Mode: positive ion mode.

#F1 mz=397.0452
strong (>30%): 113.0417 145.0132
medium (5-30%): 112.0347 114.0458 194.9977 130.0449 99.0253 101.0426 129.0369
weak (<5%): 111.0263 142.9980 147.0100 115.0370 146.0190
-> Ranked ion formulas (unconfirmed): C14H13N4O8S+ 0.67. If right, neutral C14H12N4O8S, [M+H]+. If C14H13N4O8S+: peaks explained: 145.0132 C5H5O5+, 142.9980 C5H3O5+, 129.0369 C6H9OS+, 113.0417 C6H9S+, 111.0263 C6H7S+. Eluted at 5.3 min.

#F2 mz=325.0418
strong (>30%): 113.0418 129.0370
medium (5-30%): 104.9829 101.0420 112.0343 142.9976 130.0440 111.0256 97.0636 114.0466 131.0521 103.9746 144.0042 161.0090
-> Fragments with one fitting formula: 142.9976 C5H3O5+. Eluted at 5.3 min.

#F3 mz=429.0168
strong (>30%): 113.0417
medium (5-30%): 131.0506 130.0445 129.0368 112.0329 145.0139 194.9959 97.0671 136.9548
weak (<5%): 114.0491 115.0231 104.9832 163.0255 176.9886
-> Ranked ion formulas (unconfirmed): C14H13N4O8S2+ 0.62. If right, neutral C14H12N4O8S2, [M+H]+. If C14H13N4O8S2+: fragment formulas: 194.9959 C5H7O6S+, 136.9548 C2HO5S+, 129.0368 C6H9OS+, 113.0417 C6H9S+. Eluted at 5.5 min.

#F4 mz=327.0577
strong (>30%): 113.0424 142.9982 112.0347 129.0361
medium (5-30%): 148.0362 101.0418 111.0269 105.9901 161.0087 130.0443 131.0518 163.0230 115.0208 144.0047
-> Ranked ion formulas (unconfirmed): C12H15N4O3S2+ 0.52. If right, neutral C12H14N4O3S2, [M+H]+. If C12H15N4O3S2+: assigned ions: 142.9982 C6H7S2+, 131.0518 C6H11OS+, 129.0361 C6H9OS+, 115.0208 C5H7OS+, 113.0424 C6H9S+, 111.0269 C6H7S+, 101.0418 C5H9S+. Eluted at 5.5 min.

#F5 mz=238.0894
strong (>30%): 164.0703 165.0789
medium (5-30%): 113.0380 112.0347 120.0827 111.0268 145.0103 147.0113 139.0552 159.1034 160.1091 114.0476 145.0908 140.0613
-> Ranked ion formulas (unconfirmed): C12H16NO2S+ 0.81. If right, neutral C12H15NO2S, [M+H]+. If C12H16NO2S+: main product ions: 164.0703 C9H10NO2+, 145.0103 C9H5S+, 139.0552 C11H7+, 113.0380 C9H5+, 111.0268 C6H7S+. Eluted at 5.7 min.

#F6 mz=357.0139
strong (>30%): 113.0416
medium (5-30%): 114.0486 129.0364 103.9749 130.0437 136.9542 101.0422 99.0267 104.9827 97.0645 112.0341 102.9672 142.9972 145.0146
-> Fragments with one fitting formula: 142.9972 C5H3O5+, 97.0645 C6H9O+. Eluted at 5.9 min.

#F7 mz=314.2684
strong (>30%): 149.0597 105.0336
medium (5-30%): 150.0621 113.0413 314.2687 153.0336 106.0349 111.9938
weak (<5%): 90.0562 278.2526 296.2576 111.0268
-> Tentative composition C18H36NO3+. Eluted at 5.9 min.

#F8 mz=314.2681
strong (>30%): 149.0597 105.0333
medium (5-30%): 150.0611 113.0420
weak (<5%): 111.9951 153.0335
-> Tentative composition C18H36NO3+. Eluted at 5.9 min.

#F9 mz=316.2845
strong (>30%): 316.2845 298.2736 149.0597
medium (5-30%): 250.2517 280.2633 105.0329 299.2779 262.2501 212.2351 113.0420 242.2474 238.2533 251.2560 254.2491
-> Ion formula C18H38NO3+; adduct and structure open. Eluted at 6.0 min.

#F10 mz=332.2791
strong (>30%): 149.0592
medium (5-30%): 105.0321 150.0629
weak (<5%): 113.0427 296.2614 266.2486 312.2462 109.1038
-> Tentative composition C18H38NO4+. Another ion of the same compound would help confirm this. Eluted at 6.2 min.

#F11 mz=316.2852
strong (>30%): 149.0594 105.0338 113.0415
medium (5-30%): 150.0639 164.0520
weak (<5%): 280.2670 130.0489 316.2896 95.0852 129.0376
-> Tentative composition C18H38NO3+. Eluted at 6.2 min.

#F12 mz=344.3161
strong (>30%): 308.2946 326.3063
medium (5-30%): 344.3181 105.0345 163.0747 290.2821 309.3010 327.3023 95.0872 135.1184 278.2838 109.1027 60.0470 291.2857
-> Precursor loses H2O to 326.3063, 2 H2O to 308.2946. Ranked ion formulas (unconfirmed): C20H42NO3+ 0.92. If right, neutral C20H41NO3, [M+H]+. If C20H42NO3+: assigned ions: 326.3063 C20H40NO2+, 308.2946 C20H38NO+, 278.2838 C19H36N+. Eluted at 6.6 min.

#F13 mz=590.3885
strong (>30%): 428.3393 138.0918 [C8H12NO+] 410.3269 [C24H44NO4+]
medium (5-30%): 156.1024 [C8H14NO2+] 429.3407 113.0428 126.0915 [C7H12NO+] 411.3339 139.0738 380.3159 [C23H42NO3+] 272.2596 272.0764 [C11H14NO7+] 590.3867 [C30H56NO10+ precursor] 305.0516 [C11H13O10+]
-> Tentative composition C30H56NO10+. (p = 0.65). Eluted at 6.8 min.

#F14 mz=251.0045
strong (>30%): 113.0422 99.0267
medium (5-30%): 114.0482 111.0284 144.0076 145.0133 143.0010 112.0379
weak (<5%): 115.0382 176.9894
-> Fragments with one fitting formula: 145.0133 C5H5O5+. Ranked ion formulas (unconfirmed): C8H11O5S2+ 0.33. Eluted at 6.8 min.

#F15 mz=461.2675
strong (>30%): 335.2586 [C21H35O3+]
medium (5-30%): 336.2614 127.0155 [C2H8O4P+] 109.1006 [C8H13+] 155.0118 121.0981 95.0841 107.0851 [C8H11+] 201.0527 [C5H14O6P+] 135.1158 183.0428 81.0695 [C6H9+] 79.0535 [C6H7+] 113.0416
-> Tentatively CCC=CCC=CCC=CCCCCCCCC(=O)OCC(O)COP(=O)(O)OCC or a related isomer (C23H41O7P, [M+H]+). Class: Glycerophospholipids. A better scan would help confirm this. (p = 0.50). Eluted at 7.1 min.
Chance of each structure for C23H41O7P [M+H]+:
CCC=CCC=CCC=CCCCCCCCC(=O)OCC(O)COP(=O)(O)OCC: 0.35
CCC=CCC=CCC=CCCCCCCCC(=O)OC(CO)COP(=O)(O)OCC (in silico): 0.03
other: 0.62

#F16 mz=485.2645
strong (>30%): 148.9976 [C2H7NaO4P+] 337.2744 [C21H37O3+] 485.2635 [C23H43NaO7P+ precursor]
medium (5-30%): 338.2785 113.0425 167.0052 377.2628 153.0348 95.0866 223.0341 [C5H13NaO6P+] 109.0996 359.2601
weak (<5%): 216.9774 218.9936
-> Tentatively CCCCCC=CCC=CCCCCCCCC(=O)OCC(O)COP(=O)(O)OCC or a related isomer (C23H43O7P, [M+Na]+). Class: Glycerophospholipids. (p = 0.52). Eluted at 7.5 min.
Chance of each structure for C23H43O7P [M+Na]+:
CCCCCC=CCC=CCCCCCCCC(=O)OCC(O)COP(=O)(O)OCC: 0.35
CCCCCC=CCC=CCCCCCCCC(=O)OCC(O)COP(=O)(OC)OC (in silico): 0.07
other: 0.58

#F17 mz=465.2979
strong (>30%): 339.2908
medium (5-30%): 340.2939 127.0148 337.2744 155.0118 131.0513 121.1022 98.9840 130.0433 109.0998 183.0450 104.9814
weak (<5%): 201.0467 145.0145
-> Likely formula C23H45O7P ([M+H]+, ion C23H46O7P+). Eluted at 8.1 min.

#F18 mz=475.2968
strong (>30%): 251.0464 [C12H12O4P+] 307.1092 [C16H20O4P+] 363.1735
medium (5-30%): 364.1740 308.1143 252.0503 113.0435 216.9777 248.9502 111.9970 173.1343 365.1742 131.0530
weak (<5%): 419.2361 [C24H36O4P+ (loss of C4H8)]
-> Likely formula C28H43O4P ([M+H]+, ion C28H44O4P+). Class: Organic phosphoric acids and derivatives. (p = 0.89). Eluted at 8.5 min.
Chance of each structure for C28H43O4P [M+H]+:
bis(2,4-ditert-butylphenyl) hydrogen phosphate, CC(C)(C)c1ccc(OP(=O)(O)Oc2ccc(C(C)(C)C)cc2C(C)(C)C)c(C(C)(C)C)c1: 0.30
bis(2,6-ditert-butylphenyl) hydrogen phosphate, CC(C)(C)c1cccc(C(C)(C)C)c1OP(=O)(O)Oc1c(C(C)(C)C)cccc1C(C)(C)C: 0.07
CC(C)(C)CC(C)(C)c1ccc(OP(=O)(O)Oc2ccc(C(C)(C)CC(C)(C)C)cc2)cc1: 0.04
bis(3,5-ditert-butylphenyl) hydrogen phosphate, CC(C)(C)c1cc(OP(=O)(O)Oc2cc(C(C)(C)C)cc(C(C)(C)C)c2)cc(C(C)(C)C)c1: 0.03
other: 0.56

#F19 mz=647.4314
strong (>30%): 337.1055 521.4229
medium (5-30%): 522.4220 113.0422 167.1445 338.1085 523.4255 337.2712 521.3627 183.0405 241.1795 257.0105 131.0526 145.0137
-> Tentative composition C34H64O9P+. A better scan would help confirm this. Eluted at 9.1 min.

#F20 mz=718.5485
strong (>30%): 538.4834 [C33H64NO4+] 556.4952 [C33H66NO5+] 539.4865 280.2647
medium (5-30%): 262.2521 [C18H32N+] 298.2752 [C18H36NO2+] 520.4717 [C33H62NO3+] 557.5004 258.2457 263.2393 521.4745 266.2446 281.2634 299.2752
-> Tentatively the lipid HexCer 33:1;O4 (C39H75NO10, [M+H]+). (p = 0.62). Eluted at 9.4 min.

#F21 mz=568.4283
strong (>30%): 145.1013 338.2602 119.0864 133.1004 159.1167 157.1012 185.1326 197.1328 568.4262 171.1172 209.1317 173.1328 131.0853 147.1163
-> Fragments with one fitting formula: 173.1328 C13H17+, 171.1172 C13H15+, 159.1167 C12H15+, 157.1012 C12H13+, 147.1163 C11H15+, 145.1013 C11H13+, 131.0853 C10H11+. Ranked ion formulas (unconfirmed): C36H59NO2P+ 0.09. Eluted at 9.7 min.

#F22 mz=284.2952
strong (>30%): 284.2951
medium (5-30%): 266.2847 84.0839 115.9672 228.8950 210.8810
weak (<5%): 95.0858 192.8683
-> Likely formula C18H37NO ([M+H]+, ion C18H38NO+). Eluted at 9.8 min.

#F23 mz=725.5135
strong (>30%): 599.5058 [C39H67O4+] 600.5077 337.1036 [C13H22O8P+]
medium (5-30%): 597.4832 722.5107 263.2359 [C18H31O+] 337.2749 [C21H37O3+] 601.5180 [C39H69O4+] 598.4917 183.0424 [C5H12O5P+] 81.0706 [C6H9+] 596.4772 723.6152 245.2265 [C18H29+]
-> Likely formula C41H73O8P ([M+H]+, ion C41H74O8P+). (p = 0.94). Eluted at 9.8 min.
Chance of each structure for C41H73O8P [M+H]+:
CCCCCC=CCC=CCCCCCCCC(=O)OCC(COP(=O)(O)OCC)OC(=O)CCCCCCCC=CCC=CCCCCC: 0.30
CCC=CCC=CCC=CCCCCCCCCCC(=O)OC(COC(=O)CCCCCCCC=CCCCCCC)COP(=O)(O)OCC: 0.09
other: 0.61

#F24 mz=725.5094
strong (>30%): 599.5042 [C39H67O4+] 600.5087
medium (5-30%): 337.2729 [C21H37O3+] 601.5018 597.4803 183.0419 [C5H12O5P+] 263.2420 337.1045 [C13H22O8P+] 722.4933 109.1025 598.4906 175.1452 149.1297
weak (<5%): 723.5999
-> Likely formula C41H73O8P ([M+H]+, ion C41H74O8P+). (p = 0.96). Eluted at 9.8 min.
Chance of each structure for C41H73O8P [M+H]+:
CCCCCC=CCC=CCCCCCCCC(=O)OCC(COP(=O)(O)OCC)OC(=O)CCCCCCCC=CCC=CCCCCC: 0.30
CCC=CCC=CCC=CCCCCCCCCCC(=O)OC(COC(=O)CCCCCCCC=CCCCCCC)COP(=O)(O)OCC: 0.09
other: 0.61

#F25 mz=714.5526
strong (>30%): 262.2529 [C18H32N+]
medium (5-30%): 516.4775 [C34H62NO2+] 534.4886 [C34H64NO3+] 263.2557 280.2645 [C18H34NO+] 250.2521 [C17H32N+] 696.5422 [C40H74NO8+ (loss of H2O)] 535.4917 517.4822 272.2586 [C16H34NO2+] 518.4925 [C34H64NO2+] 233.2259 [C17H29+] 504.4789 [C33H62NO2+] 697.5427
-> Tentatively the lipid HexCer 34:2;O3 (C40H75NO9, [M+H]+). (p = 0.53). Eluted at 9.9 min.

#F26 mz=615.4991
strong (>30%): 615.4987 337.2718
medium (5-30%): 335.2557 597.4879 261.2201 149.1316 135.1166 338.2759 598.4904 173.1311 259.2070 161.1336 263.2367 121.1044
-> Ion formula C39H67O5+; adduct and structure open. A better scan would help confirm this. Eluted at 10.0 min.

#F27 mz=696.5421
strong (>30%): 262.2532 [C18H32N+]
medium (5-30%): 516.4768 [C34H62NO2+] 573.4879 [C37H65O4+] 263.2563 280.2638 [C18H34NO+] 250.2511 696.5411 [C40H74NO8+ precursor] 517.4891 574.4890 518.4879 272.2572 534.4940 245.2276 675.9492
-> Likely formula C40H73NO8 ([M+H]+, ion C40H74NO8+). A better scan would help confirm this. (p = 0.92). Eluted at 10.0 min.

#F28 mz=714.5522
strong (>30%): 262.2529 [C18H32N+]
medium (5-30%): 516.4786 [C34H62NO2+] 263.2563 534.4888 [C34H64NO3+] 280.2634 [C18H34NO+] 250.2529 [C17H32N+] 517.4822 696.5413 [C40H74NO8+ (loss of H2O)] 535.4921 518.4919 [C34H64NO2+] 272.2585 [C16H34NO2+] 504.4771 [C33H62NO2+]
weak (<5%): 245.2271 [C18H29+] 233.2263 [C17H29+]
-> Tentatively the lipid HexCer 34:2;O3 (C40H75NO9, [M+H]+). (p = 0.53). Eluted at 10.0 min.

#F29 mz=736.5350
strong (>30%): 736.5344 [C40H75NNaO9+ precursor]
medium (5-30%): 589.4475 277.1798 [C17H25O3+] 590.4504
weak (<5%): 137.0596 [C8H9O2+] 554.5134 [C34H68NO4+] 278.1847 249.1853 [C16H25O2+] 572.5287 555.5212 282.2775 313.2755 [C22H35N+•] 591.4561 300.2908 [C18H38NO2+]
-> Tentatively the lipid HexCer 34:2;O3 (C40H75NO9, [M+Na]+). Another ion of the same compound would help confirm this. (p = 0.87). Eluted at 10.0 min.

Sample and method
Source given for the study: food metagenome
MS platform: maXis
Study design: A broad survey of food and beverage samples (plant, animal, fungal, complex foods and drinks) profiled by untargeted LC-MS/MS after a standard ethanol extraction. The design is a reference catalogue of many food types rather than a controlled intervention.
Extract: ethanol-water (19:1)
Material: Onions_mature_raw
Method: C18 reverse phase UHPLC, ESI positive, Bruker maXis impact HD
Setting: solid material, frozen
Food category: food_source_plant
Study: GFOP - Food - Beverage - Data set 1
